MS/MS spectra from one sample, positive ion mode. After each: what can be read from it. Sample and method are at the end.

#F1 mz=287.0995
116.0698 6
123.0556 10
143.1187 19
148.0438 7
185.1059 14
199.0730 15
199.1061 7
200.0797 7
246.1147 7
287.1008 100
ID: Composition C13H16N2NaO4+; not identified further. This scan alone may not settle the call. RT 2.6 min.

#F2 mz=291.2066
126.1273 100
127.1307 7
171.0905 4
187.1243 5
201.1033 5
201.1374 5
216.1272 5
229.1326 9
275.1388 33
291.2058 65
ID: Ion C17H27N2O2+, likely [M+H]+ of C17H26N2O2; structure open. This scan alone may not settle the call. Estimated probability 0.72. RT 2.7 min.
Assigned peaks: 126.1273: C8H16N+; 201.1374: C13H17N2+ loss of C4H10O2; 229.1326: C14H17N2O+ loss of C3H10O; 291.2058: C17H27N2O2+ precursor

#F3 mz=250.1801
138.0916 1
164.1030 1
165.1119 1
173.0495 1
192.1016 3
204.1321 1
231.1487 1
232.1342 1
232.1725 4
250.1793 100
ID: Composition C15H24NO2+; not identified further. RT 2.7 min.

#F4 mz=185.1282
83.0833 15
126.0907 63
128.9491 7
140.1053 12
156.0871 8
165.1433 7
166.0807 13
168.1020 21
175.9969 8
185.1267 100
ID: Ion C9H17N2O2+, likely [M+H]+ of C9H16N2O2; structure open. Estimated probability 0.79. RT 2.6 min.
Assigned peaks: 126.0907: C7H12NO+ loss of C2H5NO; 168.1020: C9H14NO2+ loss of NH3; 185.1267: C9H17N2O2+ precursor
Ranked candidates for C9H16N2O2 [M+H]+: 0.16 N-[3-(2-oxopyrrolidin-1-yl)propyl]acetamide, CC(=O)NCCCN1CCCC1=O; 0.84 none of these

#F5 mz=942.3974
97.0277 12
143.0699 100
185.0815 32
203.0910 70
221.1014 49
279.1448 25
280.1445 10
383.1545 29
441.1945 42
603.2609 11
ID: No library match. Formula: undetermined. Low-mass fragments fit 143.0699 C7H11O3+. RT 2.5 min.

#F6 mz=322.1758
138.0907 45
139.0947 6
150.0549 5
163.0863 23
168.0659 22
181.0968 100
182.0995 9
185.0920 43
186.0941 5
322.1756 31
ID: Tentative composition C16H24N3O4+. This scan alone may not settle the call. Estimated probability 0.75. RT 2.6 min.
Assigned peaks: 138.0907: C8H12NO+; 150.0549: C8H8NO2+; 163.0863: C9H11N2O+; 168.0659: C8H10NO3+; 181.0968: C9H13N2O2+; 185.0920: C8H13N2O3+; 322.1756: C16H24N3O4+ precursor

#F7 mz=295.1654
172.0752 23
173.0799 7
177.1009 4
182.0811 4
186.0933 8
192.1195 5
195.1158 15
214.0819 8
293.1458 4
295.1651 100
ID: Composition C15H23N2O4+; not identified further. This scan alone may not settle the call. RT 2.6 min.

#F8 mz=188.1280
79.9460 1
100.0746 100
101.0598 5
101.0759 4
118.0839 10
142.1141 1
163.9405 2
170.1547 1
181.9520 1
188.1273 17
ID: Ion C9H18NO3+, likely [M+H]+ of C9H17NO3; structure open. This scan alone may not settle the call. Estimated probability 0.87. RT 2.6 min.
Assigned peaks: 100.0746: C5H10NO+ loss of C4H8O2; 101.0598: C5H9O2+ loss of C4H9NO; 188.1273: C9H18NO3+ precursor

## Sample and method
Source: Homo sapiens
MS platform: maXis impact HD
Preparation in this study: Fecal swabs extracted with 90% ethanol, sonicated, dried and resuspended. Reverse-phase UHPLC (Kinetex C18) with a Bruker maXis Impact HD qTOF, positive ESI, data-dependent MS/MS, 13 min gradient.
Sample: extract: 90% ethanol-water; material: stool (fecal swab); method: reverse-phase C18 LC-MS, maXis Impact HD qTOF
Dataset: American Gut Phase 1 - Metabolomics
Repository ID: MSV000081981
